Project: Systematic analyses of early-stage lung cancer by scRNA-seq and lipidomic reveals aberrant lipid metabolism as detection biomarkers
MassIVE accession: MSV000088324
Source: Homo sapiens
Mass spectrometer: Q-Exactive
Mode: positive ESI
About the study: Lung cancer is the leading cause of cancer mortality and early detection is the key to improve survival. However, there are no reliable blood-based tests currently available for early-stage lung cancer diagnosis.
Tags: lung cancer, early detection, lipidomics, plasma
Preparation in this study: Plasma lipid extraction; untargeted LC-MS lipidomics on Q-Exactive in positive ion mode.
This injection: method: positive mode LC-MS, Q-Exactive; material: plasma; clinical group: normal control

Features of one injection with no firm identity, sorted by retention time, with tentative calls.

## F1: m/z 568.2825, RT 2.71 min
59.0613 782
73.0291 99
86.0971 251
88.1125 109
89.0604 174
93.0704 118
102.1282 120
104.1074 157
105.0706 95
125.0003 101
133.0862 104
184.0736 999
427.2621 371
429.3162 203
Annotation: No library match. No formula scored well. Small ions: 105.0706 C8H9+, 104.1074 C5H14NO+, 102.1282 C6H16N+, 93.0704 C7H9+, 89.0604 C4H9O2+, 88.1125 C5H14N+, 86.0971 C5H12N+, 73.0291 C3H5O2+, 59.0613 C2H7N2+. Often a marker: 104.1074 (choline), 89.0604 (polyethylene glycol unit); isomers are possible.

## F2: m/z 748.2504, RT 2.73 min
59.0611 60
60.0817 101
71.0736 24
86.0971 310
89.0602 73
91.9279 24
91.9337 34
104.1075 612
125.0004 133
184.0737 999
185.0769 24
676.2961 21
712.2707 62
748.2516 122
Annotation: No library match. No formula scored well. Small ions: 104.1075 C5H14NO+, 89.0602 C4H9O2+, 86.0971 C5H12N+, 60.0817 C3H10N+, 59.0611 C2H7N2+. Often a marker: 104.1075 (choline); isomers are possible.

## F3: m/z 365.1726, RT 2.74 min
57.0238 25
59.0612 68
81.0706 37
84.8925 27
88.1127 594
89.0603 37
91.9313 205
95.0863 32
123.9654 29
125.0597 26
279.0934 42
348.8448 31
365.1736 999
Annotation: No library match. No formula scored well. Small ions: 95.0863 C7H11+, 89.0603 C4H9O2+, 88.1127 C5H14N+, 81.0706 C6H9+, 59.0612 C2H7N2+.

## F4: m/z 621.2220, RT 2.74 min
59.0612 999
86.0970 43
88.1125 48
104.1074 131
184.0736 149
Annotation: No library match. No formula scored well. Small ions: 104.1074 C5H14NO+, 59.0612 C2H7N2+.

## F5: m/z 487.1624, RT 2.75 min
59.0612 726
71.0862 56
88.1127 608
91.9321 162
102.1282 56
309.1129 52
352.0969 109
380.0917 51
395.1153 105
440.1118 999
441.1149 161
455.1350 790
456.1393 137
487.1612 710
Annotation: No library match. No formula scored well. Small ions: 102.1282 C6H16N+, 88.1127 C5H14N+, 71.0862 C5H11+, 59.0612 C2H7N2+.

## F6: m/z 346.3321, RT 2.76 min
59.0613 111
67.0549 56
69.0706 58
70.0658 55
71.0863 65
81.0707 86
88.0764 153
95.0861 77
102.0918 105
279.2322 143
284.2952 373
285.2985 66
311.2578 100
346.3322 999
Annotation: C20H44NO3+; most likely C20H43NO3 as [M+H]+. No structure assigned. A better scan would help confirm this. (p = 0.77).
Structure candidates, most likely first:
  2-[2-(2-hydroxyethoxy)ethyl-tetradecylamino]ethanol, CCCCCCCCCCCCCCN(CCO)CCOCCO as [M+H]+ (0.41)
  tris(2-hydroxyethyl)-tetradecylazanium, CCCCCCCCCCCCCC[N+](CCO)(CCO)CCO as [M]+ (0.28)
  something else (0.31)
Assigned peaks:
  67.0549 = C5H7+
  69.0706 = C5H9+
  70.0658 = C4H8N+
  71.0863 = C5H11+
  81.0707 = C6H9+
  88.0764 = C4H10NO+
  95.0861 = C7H11+
  102.0918 = C5H12NO+
  284.2952 = C18H38NO+
  346.3322 = C20H44NO3+ precursor

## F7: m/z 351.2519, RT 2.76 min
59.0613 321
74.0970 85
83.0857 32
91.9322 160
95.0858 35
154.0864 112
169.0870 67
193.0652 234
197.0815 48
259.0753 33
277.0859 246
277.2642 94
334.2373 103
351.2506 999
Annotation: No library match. No formula scored well. Small ions: 95.0858 C7H11+, 83.0857 C6H11+, 74.0970 C4H12N+, 59.0613 C2H7N2+.

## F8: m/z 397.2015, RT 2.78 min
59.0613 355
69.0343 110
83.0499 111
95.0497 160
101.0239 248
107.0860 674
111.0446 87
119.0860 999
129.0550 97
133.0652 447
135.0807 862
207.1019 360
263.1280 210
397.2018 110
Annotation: C24H29O5+; most likely C24H28O5 as [M+H]+. No structure assigned. (p = 0.74).
Assigned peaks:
  69.0343 = C4H5O+
  83.0499 = C5H7O+
  95.0497 = C6H7O+
  101.0239 = C4H5O3+
  107.0860 = C8H11+
  111.0446 = C6H7O2+
  119.0860 = C9H11+
  129.0550 = C6H9O3+
  133.0652 = C9H9O+
  135.0807 = C9H11O+
  207.1019 = C12H15O3+
  263.1280 = C15H19O4+
  397.2018 = C24H29O5+ precursor

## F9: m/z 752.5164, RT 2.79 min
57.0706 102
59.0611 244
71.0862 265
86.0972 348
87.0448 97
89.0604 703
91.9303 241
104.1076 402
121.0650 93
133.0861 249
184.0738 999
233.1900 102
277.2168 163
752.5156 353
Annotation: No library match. No formula scored well. Small ions: 104.1076 C5H14NO+, 89.0604 C4H9O2+, 87.0448 C4H7O2+, 86.0972 C5H12N+, 71.0862 C5H11+, 59.0611 C2H7N2+, 57.0706 C4H9+. Often a marker: 104.1076 (choline), 89.0604 (polyethylene glycol unit); isomers are possible.

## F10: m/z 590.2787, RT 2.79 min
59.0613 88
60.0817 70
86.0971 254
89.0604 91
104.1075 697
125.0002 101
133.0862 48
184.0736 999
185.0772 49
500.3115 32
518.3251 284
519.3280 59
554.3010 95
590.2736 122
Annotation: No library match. Candidate ion formulas, none certain: C32H45KN3O3S+ (score 0.50, explains 90%). Top candidate: [M+K]+ of C32H45N3O3S. Under C32H45KN3O3S+: fragment formulas: 125.0002 C4H6KO2+, 104.1075 C5H14NO+, 86.0971 C5H12N+, 60.0817 C3H10N+, 59.0613 C2H7N2+.

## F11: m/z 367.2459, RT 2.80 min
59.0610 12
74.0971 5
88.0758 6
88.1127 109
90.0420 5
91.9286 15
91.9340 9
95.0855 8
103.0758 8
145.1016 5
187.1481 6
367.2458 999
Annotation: Ion formula probably C19H36NaO5+. This ion alone may not settle the call.

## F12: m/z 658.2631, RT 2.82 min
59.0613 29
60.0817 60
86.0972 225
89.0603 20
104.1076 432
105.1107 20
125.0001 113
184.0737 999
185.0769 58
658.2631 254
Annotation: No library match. No formula scored well. Small ions: 104.1076 C5H14NO+, 86.0972 C5H12N+, 60.0817 C3H10N+. Often a marker: 104.1076 (choline); isomers are possible.

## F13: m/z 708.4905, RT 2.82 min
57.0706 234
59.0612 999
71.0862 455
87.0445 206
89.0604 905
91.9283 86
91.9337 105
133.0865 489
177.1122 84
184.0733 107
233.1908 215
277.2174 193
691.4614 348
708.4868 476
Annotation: Ion formula probably C36H70NO12+. (p = 0.61).
Structure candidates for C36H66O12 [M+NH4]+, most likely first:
  Octoxynol-11, CC(C)(C)CC(C)(C)c1ccc(OCCOCCOCCOCCOCCOCCOCCOCCOCCOCCOCCO)cc1 (0.44)
  CCCCCCCCc1ccc(OCCOCCOCCOCCOCCOCCOCCOCCOCCOCCOCCO)cc1 (0.04)
  something else (0.52)
Assigned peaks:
  57.0706 = C4H9+
  71.0862 = C5H11+
  87.0445 = C4H7O2+
  89.0604 = C4H9O2+
  133.0865 = C6H13O3+
  177.1122 = C8H17O4+
  233.1908 = C16H25O+
  277.2174 = C18H29O2+
  691.4614 = C36H67O12+
  708.4868 = C36H70NO12+ precursor

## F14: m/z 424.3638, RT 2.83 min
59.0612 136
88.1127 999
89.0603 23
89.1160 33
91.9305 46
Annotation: Ion formula probably C22H50NO6+. A better scan would help confirm this. (p = 0.84)

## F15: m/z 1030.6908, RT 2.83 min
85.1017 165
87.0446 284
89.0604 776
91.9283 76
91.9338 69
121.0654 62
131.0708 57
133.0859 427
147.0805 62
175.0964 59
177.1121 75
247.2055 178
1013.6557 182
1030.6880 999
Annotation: [M+NH4]+ of C51H96O19; best candidate, uncertain: CCCCCCCCCc1ccc(OCCOCCOCCOCCOCCOCCOCCOCCOCCOCCOCCOCCOCCOCCOCCOCCOCCOCCO)cc1. (p = 0.67).
Structure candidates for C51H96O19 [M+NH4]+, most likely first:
  CCCCCCCCCc1ccc(OCCOCCOCCOCCOCCOCCOCCOCCOCCOCCOCCOCCOCCOCCOCCOCCOCCOCCO)cc1 (0.67)
  something else (0.33)
Assigned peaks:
  85.1017 = C6H13+
  87.0446 = C4H7O2+
  89.0604 = C4H9O2+
  121.0654 = C8H9O+
  131.0708 = C6H11O3+
  133.0859 = C6H13O3+
  147.0805 = C10H11O+
  175.0964 = C8H15O4+
  177.1121 = C8H17O4+
  247.2055 = C17H27O+
  1030.6880 = C51H100NO19+ precursor
